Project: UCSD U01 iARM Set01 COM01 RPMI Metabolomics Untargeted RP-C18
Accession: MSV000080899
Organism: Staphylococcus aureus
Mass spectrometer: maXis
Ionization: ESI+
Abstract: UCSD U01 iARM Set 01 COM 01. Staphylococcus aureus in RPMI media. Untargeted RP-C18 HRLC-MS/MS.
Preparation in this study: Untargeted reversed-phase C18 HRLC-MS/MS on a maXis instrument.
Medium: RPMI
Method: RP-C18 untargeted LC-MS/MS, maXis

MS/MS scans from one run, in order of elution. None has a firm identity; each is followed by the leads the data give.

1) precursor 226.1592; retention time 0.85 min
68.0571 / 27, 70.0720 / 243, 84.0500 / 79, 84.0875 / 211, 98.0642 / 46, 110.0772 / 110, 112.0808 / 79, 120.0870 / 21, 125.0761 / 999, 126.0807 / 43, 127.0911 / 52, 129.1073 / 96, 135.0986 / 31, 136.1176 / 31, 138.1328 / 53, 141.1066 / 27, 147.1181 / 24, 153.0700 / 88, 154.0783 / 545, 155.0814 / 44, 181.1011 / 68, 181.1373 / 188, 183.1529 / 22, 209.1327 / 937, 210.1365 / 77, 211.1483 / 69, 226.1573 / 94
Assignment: Neutral losses: NH3 to 209.1327, CH3NO to 181.1373. No formula scored well. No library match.

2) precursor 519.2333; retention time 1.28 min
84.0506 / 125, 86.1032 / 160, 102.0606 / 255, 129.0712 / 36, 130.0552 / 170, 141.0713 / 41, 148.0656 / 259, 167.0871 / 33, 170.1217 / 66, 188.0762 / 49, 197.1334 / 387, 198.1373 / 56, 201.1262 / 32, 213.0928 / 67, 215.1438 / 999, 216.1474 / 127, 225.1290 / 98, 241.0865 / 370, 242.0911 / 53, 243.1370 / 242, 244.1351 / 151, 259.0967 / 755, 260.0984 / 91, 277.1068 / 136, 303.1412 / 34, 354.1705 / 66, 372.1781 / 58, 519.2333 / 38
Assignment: C21H35N4O11+; most likely C21H34N4O11 as [M+H]+. No structure assigned. This scan alone may not settle the call. Confidence 0.90.
Assigned peaks: 141.0713 C11H9+; 197.1334 C15H17+; 213.0928 C14H13O2+; 215.1438 C15H19O+; 225.1290 C16H17O+; 241.0865 C15H13O3+; 243.1370 C16H19O2+; 244.1351 C15H18NO2+; 372.1781 C16H26N3O7+; 519.2333 C21H35N4O11+ precursor
Ranked candidates for C21H34N4O11 [M+H]+: CC(C)CC(NC(=O)C(N)CCC(=O)O)C(=O)NC(CCC(=O)O)C(=O)NC(CCC(=O)O)C(=O)O (in silico): 0.13; something else: 0.87

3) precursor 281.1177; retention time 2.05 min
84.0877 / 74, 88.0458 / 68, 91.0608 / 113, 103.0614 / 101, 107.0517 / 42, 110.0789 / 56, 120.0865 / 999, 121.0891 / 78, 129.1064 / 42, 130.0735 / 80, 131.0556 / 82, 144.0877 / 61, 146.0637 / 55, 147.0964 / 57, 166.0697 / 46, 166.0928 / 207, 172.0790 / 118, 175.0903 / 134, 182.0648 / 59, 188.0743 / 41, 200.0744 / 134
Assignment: Likely Asp-Phe, NC(CC(=O)O)C(=O)NC(Cc1ccccc1)C(=O)O or a close isomer (C13H16N2O5, [M+H]+).

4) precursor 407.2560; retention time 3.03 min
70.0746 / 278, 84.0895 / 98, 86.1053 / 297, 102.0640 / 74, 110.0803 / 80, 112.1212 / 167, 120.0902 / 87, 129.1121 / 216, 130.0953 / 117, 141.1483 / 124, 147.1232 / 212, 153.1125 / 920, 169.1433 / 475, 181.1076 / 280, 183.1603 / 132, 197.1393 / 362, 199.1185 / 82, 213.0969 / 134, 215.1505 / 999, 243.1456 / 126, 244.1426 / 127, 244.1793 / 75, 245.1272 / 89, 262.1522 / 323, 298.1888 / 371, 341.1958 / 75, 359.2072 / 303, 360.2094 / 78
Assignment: Fragments with one fitting formula: 147.1232 C5H15N4O+, 129.1121 C5H13N4+. No formula scored well. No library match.

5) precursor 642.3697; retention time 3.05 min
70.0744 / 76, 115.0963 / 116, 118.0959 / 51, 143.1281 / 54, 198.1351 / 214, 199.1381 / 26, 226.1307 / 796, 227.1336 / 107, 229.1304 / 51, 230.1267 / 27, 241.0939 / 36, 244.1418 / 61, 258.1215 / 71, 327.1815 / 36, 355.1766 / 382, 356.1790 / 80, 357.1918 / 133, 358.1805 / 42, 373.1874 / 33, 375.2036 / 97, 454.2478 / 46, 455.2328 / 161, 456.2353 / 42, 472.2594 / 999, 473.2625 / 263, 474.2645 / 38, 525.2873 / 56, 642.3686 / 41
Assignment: Fragments with one fitting formula: 118.0959 C4H12N3O+, 115.0963 C4H11N4+. No formula scored well. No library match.

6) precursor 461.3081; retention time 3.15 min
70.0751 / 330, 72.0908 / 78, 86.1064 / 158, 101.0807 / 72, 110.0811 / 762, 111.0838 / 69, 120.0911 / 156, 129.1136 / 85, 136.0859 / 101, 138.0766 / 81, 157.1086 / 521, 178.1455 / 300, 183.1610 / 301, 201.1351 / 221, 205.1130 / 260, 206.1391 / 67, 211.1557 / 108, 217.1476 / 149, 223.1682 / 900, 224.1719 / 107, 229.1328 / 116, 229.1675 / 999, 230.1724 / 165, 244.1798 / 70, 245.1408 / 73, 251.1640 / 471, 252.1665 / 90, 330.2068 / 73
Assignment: Fragments with one fitting formula: 101.0807 C3H9N4+. No formula scored well. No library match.

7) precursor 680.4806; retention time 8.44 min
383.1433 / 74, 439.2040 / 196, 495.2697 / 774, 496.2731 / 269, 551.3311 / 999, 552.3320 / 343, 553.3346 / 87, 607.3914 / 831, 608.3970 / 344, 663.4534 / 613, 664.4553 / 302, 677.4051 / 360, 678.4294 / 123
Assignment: Tentative composition C42H67NO4P+. Likely class: Organic phosphoric acids and derivatives. Confidence 0.86.
Assigned peaks: 383.1433 C22H24O4P+; 439.2040 C26H32O4P+; 495.2697 C30H40O4P+; 551.3311 C34H48O4P+; 607.3914 C38H56O4P+; 663.4534 C42H64O4P+
